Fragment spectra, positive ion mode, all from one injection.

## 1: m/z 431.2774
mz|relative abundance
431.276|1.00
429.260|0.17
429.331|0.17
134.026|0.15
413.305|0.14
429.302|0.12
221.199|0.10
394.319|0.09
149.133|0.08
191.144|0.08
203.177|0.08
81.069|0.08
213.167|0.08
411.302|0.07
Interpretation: Ion formula C24H40NaO5+; adduct and structure open. This scan alone may not settle the call. Retention 317 s.

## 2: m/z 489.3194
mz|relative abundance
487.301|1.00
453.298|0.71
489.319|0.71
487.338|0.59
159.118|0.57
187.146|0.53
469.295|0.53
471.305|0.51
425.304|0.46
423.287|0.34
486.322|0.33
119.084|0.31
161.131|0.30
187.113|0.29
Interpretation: Mass differences fit 2 H2O to 453.298, CH2O2 + H2O to 425.304. Ion formula probably C29H45O6+. Retention 318 s.

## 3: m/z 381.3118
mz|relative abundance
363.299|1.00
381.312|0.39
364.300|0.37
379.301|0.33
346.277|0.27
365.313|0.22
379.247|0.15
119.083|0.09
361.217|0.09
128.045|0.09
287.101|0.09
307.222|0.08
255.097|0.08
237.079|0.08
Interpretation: Ion formula probably C22H41N2O3+. Retention 319 s.

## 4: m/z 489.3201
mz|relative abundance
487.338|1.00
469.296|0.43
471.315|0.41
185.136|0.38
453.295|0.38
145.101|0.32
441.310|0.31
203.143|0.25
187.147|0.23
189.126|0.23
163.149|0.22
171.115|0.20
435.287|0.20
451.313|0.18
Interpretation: Mass differences fit 3 H2O to 435.287. Ion formula probably C29H45O6+. Retention 320 s.

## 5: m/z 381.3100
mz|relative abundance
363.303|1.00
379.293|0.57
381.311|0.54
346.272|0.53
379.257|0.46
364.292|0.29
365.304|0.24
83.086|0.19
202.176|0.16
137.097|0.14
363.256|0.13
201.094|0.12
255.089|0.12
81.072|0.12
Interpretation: Mass differences fit H2O + NH3 to 346.272. Ion formula C22H41N2O3+; adduct and structure open. This scan alone may not settle the call. Retention 320 s.

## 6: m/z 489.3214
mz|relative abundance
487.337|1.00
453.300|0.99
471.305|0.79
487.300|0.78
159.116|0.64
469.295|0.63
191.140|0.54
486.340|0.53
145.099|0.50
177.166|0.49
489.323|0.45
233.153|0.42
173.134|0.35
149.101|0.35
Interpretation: Mass differences fit 2 H2O to 453.300. Ion formula probably C29H45O6+. Some main peaks are unassigned, so the spectrum may be mixed. Retention 321 s.

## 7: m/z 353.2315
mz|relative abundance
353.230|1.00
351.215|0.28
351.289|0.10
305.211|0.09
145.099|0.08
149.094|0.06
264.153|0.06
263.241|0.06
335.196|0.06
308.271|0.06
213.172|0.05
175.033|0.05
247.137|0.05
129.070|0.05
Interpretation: Ion formula probably C20H33O5+. This scan alone may not settle the call. Retention 322 s.

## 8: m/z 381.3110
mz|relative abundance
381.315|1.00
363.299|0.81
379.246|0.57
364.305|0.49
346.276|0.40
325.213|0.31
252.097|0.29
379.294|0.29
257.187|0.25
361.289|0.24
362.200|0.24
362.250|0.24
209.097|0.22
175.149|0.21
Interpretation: No formula scored well. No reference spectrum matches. Retention 322 s.

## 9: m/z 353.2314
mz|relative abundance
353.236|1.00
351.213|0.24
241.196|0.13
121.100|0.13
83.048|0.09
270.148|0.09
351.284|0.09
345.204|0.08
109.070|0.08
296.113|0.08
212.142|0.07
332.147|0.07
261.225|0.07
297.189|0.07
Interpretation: Fragments with one fitting formula: 121.100 C9H13+. No formula scored well. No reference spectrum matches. Retention 324 s.

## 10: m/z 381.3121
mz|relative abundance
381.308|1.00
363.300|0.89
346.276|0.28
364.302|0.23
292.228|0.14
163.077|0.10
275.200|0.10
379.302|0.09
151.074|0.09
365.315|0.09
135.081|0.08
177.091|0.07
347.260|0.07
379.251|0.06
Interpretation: Mass differences fit H2O to 363.300, H2O + NH3 to 346.276. Fragments with one fitting formula: 135.081 C9H11O+. Formula candidates: C22H41N2O3+ (49% of fragment height). Top candidate: [M+H]+ of C22H40N2O3. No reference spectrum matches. Retention 324 s.

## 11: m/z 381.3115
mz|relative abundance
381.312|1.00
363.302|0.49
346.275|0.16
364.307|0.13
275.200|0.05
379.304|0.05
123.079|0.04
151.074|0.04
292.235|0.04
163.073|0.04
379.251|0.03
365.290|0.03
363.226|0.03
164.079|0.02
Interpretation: Mass differences fit H2O to 363.302, H2O + NH3 to 346.275. Ion formula probably C22H41N2O3+. Retention 325 s.

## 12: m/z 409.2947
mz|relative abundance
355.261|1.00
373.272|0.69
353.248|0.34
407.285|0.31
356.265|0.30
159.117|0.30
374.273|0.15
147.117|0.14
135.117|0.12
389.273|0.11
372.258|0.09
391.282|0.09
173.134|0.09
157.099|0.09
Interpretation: Mass differences fit 2 H2O to 373.272. [M+H]+ of C24H40O5; probably Muricholic acid, CC(CCC(=O)O)C1CCC2C3C(O)C(O)C4CC(O)CCC4(C)C3CCC12C or a near isomer. Class: Steroids and steroid derivatives. Retention 325 s.
Candidates for C24H40O5 [M+H]+, with the chance of each: Muricholic acid, CC(CCC(=O)O)C1CCC2C3C(O)C(O)C4CC(O)CCC4(C)C3CCC12C: 18% | 3alpha,11beta,12beta-Trihydroxy-5beta-cholan-24-oic Acid, CC(CCC(=O)O)C1CCC2C3CCC4CC(O)CCC4(C)C3C(O)C(O)C12C: 4% | 3beta,5alpha,6beta-Trihydroxycholan-24-oic Acid, CC(CCC(=O)O)C1CCC2C3CC(O)C4(O)CC(O)CCC4(C)C3CCC12C: 3% | other: 75%

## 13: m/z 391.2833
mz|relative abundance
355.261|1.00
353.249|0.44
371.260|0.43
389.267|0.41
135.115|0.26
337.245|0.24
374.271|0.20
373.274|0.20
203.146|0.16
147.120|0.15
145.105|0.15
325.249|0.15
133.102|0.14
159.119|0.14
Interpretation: Mass differences fit H2O to 373.274, 2 H2O to 355.261. Ion formula C24H39O4+; adduct and structure open. Retention 326 s.

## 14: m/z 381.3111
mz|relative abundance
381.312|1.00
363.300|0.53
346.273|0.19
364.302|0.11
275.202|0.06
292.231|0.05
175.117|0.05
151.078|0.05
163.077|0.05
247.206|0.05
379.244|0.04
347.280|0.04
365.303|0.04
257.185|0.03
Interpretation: Mass differences fit H2O to 363.300, H2O + NH3 to 346.273. Ion formula probably C22H41N2O3+. This scan alone may not settle the call. Retention 326 s.

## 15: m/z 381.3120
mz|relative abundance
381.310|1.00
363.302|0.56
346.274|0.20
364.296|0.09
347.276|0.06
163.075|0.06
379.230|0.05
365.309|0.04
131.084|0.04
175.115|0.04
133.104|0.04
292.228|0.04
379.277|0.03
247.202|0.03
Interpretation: Mass differences fit H2O to 363.302, H2O + NH3 to 346.274. Ion formula probably C22H41N2O3+. Retention 327 s.

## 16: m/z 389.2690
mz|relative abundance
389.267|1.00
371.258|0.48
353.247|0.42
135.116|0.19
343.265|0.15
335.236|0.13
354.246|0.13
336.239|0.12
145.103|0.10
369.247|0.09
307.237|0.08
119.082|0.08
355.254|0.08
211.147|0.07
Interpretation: Mass differences fit H2O to 371.258, 2 H2O to 353.247, CH2O2 to 343.265, 3 H2O to 335.236. Ion formula C24H37O4+; adduct and structure open. Retention 328 s.

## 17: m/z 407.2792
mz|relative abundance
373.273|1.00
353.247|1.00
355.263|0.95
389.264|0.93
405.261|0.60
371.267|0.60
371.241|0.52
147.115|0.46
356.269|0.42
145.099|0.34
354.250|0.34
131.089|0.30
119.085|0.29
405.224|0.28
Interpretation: Mass differences fit 3 H2O to 353.247. Fragments with one fitting formula: 119.085 C9H11+. No formula scored well. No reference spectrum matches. Retention 328 s.

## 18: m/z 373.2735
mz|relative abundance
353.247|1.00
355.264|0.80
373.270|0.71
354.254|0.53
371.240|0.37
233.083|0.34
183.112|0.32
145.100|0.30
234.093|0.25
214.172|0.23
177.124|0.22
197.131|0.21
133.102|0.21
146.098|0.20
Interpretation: Mass differences fit H2O to 355.264. Fragments with one fitting formula: 133.102 C10H13+. Formula candidates: C24H37O3+ (33% of fragment height). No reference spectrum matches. Retention 328 s.

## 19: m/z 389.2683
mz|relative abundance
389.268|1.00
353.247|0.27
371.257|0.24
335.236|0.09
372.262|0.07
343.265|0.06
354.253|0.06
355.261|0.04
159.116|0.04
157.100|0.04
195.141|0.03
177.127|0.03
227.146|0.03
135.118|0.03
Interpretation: Mass differences fit H2O to 371.257, 2 H2O to 353.247, 3 H2O to 335.236. Ion formula C24H37O4+; adduct and structure open. Class: Steroids and steroid derivatives. This scan alone may not settle the call. Retention 329 s.
Candidates, with the chance of each: 3,12-Diketocholanic acid, CC(CCC(=O)O)C1CCC2C3CCC4CC(=O)CCC4(C)C3CC(=O)C12C as [M+H]+: 14% | 3beta-Hydroxy-7-oxochol-5-en-24-oic Acid, CC(CCC(=O)O)C1CCC2C3C(=O)C=C4CC(O)CCC4(C)C3CCC12C as [M+H]+: 8% | 3beta-Hydroxy-11-oxo-5beta-chol-8-en-24-oic Acid, CC(CCC(=O)O)C1CCC2C3=C(C(=O)CC21C)C1(C)CCC(O)CC1CC3 as [M+H]+: 7% | 3,6-Diketocholanic acid, CC(CCC(=O)O)C1CCC2C3CC(=O)C4CC(=O)CCC4(C)C3CCC12C as [M+H]+: 4% | CC(CCC(=O)O)C1CCC2C3C(O)C(=O)C4CC(O)CCC4(C)C3CCC12C as [M+H-H2O]+: 4% | other: 63%

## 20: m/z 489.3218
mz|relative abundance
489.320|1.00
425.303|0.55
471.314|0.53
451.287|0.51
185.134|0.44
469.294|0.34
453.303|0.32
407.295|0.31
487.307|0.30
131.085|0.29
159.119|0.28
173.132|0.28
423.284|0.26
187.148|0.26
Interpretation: Ion formula probably C29H45O6+. Retention 329 s.

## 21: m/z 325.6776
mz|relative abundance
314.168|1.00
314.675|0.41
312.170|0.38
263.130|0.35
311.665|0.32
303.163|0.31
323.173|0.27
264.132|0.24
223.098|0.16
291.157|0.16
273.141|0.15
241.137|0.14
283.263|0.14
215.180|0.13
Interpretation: No formula scored well. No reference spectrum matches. Retention 329 s.

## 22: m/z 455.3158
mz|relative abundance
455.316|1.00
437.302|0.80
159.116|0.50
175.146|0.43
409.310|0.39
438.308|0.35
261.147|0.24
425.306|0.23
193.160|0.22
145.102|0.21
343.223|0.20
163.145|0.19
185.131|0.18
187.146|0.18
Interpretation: Mass differences fit CH2O to 425.306, CH2O2 to 409.310. Ion formula C29H43O4+; adduct and structure open. This scan alone may not settle the call. Retention 330 s.

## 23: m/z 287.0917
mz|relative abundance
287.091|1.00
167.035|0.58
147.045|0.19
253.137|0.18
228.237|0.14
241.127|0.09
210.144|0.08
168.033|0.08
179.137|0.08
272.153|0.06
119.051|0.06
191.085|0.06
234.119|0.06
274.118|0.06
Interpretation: Ion formula C16H15O5+; adduct and structure open. Retention 330 s.

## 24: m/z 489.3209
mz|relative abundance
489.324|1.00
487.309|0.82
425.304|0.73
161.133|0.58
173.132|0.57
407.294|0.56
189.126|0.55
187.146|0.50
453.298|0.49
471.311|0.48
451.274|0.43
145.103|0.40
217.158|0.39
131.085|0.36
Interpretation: Mass differences fit H2O to 471.311, 2 H2O to 453.298, CH2O2 + H2O to 425.304. Ion formula C29H45O6+; adduct and structure open. Retention 331 s.

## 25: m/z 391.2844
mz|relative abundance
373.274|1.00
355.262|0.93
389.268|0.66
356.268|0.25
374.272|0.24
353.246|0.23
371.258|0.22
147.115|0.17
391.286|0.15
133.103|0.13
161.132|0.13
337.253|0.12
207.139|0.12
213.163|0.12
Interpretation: Mass differences fit H2O to 373.274, 2 H2O to 355.262, 3 H2O to 337.253. Tentatively cholic acid, CC(CCC(=O)O)C1CCC2C3C(O)CC4CC(O)CCC4(C)C3CC(O)C12C or a related isomer (C24H40O5, [M+H-H2O]+). Class: Steroids and steroid derivatives. Retention 333 s.
Candidates, with the chance of each: 3beta-Hydroxy-11-oxo-5beta-cholan-24-oic Acid, CC(CCC(=O)O)C1CCC2C3CCC4CC(O)CCC4(C)C3C(=O)CC12C as [M+H]+: 6% | cholic acid, CC(CCC(=O)O)C1CCC2C3C(O)CC4CC(O)CCC4(C)C3CC(O)C12C as [M+H-H2O]+: 4% | 3a,7k-chenodeoxy-cholic-acid, CC(CCC(=O)O)C1CCC2C3C(=O)CC4CC(O)CCC4(C)C3CCC12C as [M+H]+: 4% | other: 86%

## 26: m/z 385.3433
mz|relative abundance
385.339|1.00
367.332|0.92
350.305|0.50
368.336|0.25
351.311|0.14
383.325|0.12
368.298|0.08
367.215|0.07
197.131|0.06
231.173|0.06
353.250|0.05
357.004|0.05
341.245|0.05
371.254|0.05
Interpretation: Mass differences fit H2O to 367.332, H2O + NH3 to 350.305. Formula candidates: C22H45N2O3+ (35% of fragment height). Top candidate: [M+H]+ of C22H44N2O3. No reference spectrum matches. Retention 333 s.

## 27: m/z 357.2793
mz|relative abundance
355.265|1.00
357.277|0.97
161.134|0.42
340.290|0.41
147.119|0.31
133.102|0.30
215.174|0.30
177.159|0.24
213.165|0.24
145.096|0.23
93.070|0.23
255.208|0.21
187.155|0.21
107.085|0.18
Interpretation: Ion formula C24H37O2+; adduct and structure open. This scan alone may not settle the call. Some main peaks are unassigned, so the spectrum may be mixed. Retention 333 s.

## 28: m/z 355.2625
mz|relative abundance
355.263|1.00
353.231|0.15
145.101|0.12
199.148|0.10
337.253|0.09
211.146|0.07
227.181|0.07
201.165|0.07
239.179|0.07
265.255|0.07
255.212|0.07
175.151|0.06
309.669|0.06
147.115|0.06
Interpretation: Mass differences fit H2O to 337.253. Ion formula C24H35O2+; adduct and structure open. May be an in-source fragment. Retention 334 s.

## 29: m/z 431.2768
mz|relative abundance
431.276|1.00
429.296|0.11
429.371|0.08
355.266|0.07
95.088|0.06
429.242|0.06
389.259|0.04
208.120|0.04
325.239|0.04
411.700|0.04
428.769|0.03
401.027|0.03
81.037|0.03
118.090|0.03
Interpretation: Ion formula C24H40NaO5+; adduct and structure open. This scan alone may not settle the call. Retention 334 s.

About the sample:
Organism or sample type: Mus musculus
MS platform: maXis
Run details: method: reverse phase C18, ESI positive, maXis Impact HD; time: 2-3 months; treatment: normal chow diet; antibiotics: none; extract: ethanol-water (9:1); material: feces; strain: FVB
Study: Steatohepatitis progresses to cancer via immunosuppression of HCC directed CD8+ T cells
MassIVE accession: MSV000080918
